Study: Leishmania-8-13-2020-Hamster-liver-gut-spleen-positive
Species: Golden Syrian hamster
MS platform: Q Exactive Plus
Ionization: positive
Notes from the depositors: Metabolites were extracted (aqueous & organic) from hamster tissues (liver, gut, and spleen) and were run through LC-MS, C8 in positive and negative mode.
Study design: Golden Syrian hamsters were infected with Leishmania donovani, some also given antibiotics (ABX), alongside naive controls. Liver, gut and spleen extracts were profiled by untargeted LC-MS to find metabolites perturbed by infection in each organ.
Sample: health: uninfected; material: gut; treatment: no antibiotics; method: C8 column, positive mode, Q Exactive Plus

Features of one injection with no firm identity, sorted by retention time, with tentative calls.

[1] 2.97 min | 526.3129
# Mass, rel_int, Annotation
341.3044, 999, C21H41O3+
88.0398, 725, C3H6NO2+
385.2733, 487, C18H42O6P+
98.9846, 330, H4O4P+
106.0502, 325, C3H8NO3+
57.0706, 295, C4H9+
155.0104, 265, C3H8O5P+
421.2708, 242, C21H42O6P+
67.0549, 199, C5H7+
71.0862, 199, C5H11+
95.0859, 174, C7H11+
81.0704, 147, C6H9+
91.0547, 132, C7H7+
79.0548, 123, C6H7+
Annotation: A weak lead: LPS 18:0, C24H48NO9P, [M+H]+.

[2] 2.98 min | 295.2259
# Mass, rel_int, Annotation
277.2159, 999, C18H29O2+ loss of H2O
179.1430, 918, C12H19O+
93.0703, 575, C7H9+
71.0861, 549, C5H11+
81.0704, 482, C6H9+
67.0549, 476, C5H7+
79.0548, 399, C6H7+
99.0808, 390, C6H11O+
95.0859, 373, C7H11+
135.1168, 306, C10H15+
91.0546, 295, C7H7+
151.1118, 283, C10H15O+
107.0858, 279, C8H11+
121.1013, 240, C9H13+
Annotation: A weak lead: FA 18:3;O, C18H30O3, [M+H]+.

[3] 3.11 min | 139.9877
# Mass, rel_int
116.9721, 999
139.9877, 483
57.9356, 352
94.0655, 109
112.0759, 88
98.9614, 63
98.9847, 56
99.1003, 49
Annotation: Reads as inorganic or metal-containing ion.

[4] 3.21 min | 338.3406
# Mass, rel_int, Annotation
338.3412, 999, C22H44NO+ (precursor)
69.0705, 453, C5H9+
83.0860, 377, C6H11+
57.0706, 333, C4H9+
97.1016, 311, C7H13+
321.3145, 295, C22H41O+ loss of NH3
55.0550, 283, C4H7+
81.0704, 235, C6H9+
95.0858, 228, C7H11+
71.0861, 204, C5H11+
67.0549, 174, C5H7+
303.3041, 156, C22H39+ loss of H2O + NH3
121.1014, 133, C9H13+
135.1168, 132, C10H15+
Annotation: Ion C22H44NO+, likely [M+H]+ of C22H43NO; structure open.

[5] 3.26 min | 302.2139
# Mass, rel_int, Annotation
302.2145, 999, C16H32NO2S+ (precursor)
285.1878, 216, C16H29O2S+ loss of NH3
198.2216, 210, C13H28N+
69.0705, 197, C5H9+
55.0550, 164, C4H7+
95.0860, 161, C7H11+
81.0704, 159, C6H9+
58.9957, 148, C2H3S+
87.0268, 140, C4H7S+
83.0860, 138, C6H11+
67.0549, 109, C5H7+
256.2086, 97, 
97.1016, 96, C7H13+
101.0423, 91, C5H9S+
Annotation: [M+H]+ of C16H31NO2S; a weak lead is 2-dodecyl-1,3-thiazolidine-4-carboxylic acid, CCCCCCCCCCCCC1NC(C(=O)O)CS1 or something close to it.
Ranked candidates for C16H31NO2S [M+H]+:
- 0.67 2-dodecyl-1,3-thiazolidine-4-carboxylic acid, CCCCCCCCCCCCC1NC(C(=O)O)CS1
- 0.33 not listed

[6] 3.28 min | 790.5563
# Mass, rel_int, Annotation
184.0733, 999, C5H15NO4P+
86.0969, 322, C5H12N+
124.9999, 212, C2H6O4P+
605.5502, 86, C39H73O4+
60.0815, 64, C3H10N+
Annotation: A weak lead: PC 34:2;O2, C42H80NO10P, [M+H]+.

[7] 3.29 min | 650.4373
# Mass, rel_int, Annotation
184.0734, 999, C5H15NO4P+
86.0969, 309, C5H12N+
125.0000, 193, C2H6O4P+
650.4392, 73, C33H65NO9P+ (precursor)
60.0815, 69, C3H10N+
Annotation: Likely the lipid PC 25:1;O (C33H65NO9P, [M]+).

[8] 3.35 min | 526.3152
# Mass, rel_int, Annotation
252.1954, 999, C15H26NO2+
341.3042, 776, 
88.0397, 580, C3H6NO2+
98.9846, 266, H4O4P+
106.0501, 243, C3H8NO3+
57.0706, 238, C4H9+
385.2729, 216, C18H42O6P+
220.1693, 213, C14H22NO+
155.0104, 203, C3H8O5P+
104.1073, 189, C5H14NO+
508.4337, 188, 
421.2704, 188, 
184.0732, 182, C5H15NO4P+
81.0704, 162, C6H9+
Annotation: A weak lead: LPS 18:0, C24H48NO9P, [M+H]+. A better scan would help confirm this.
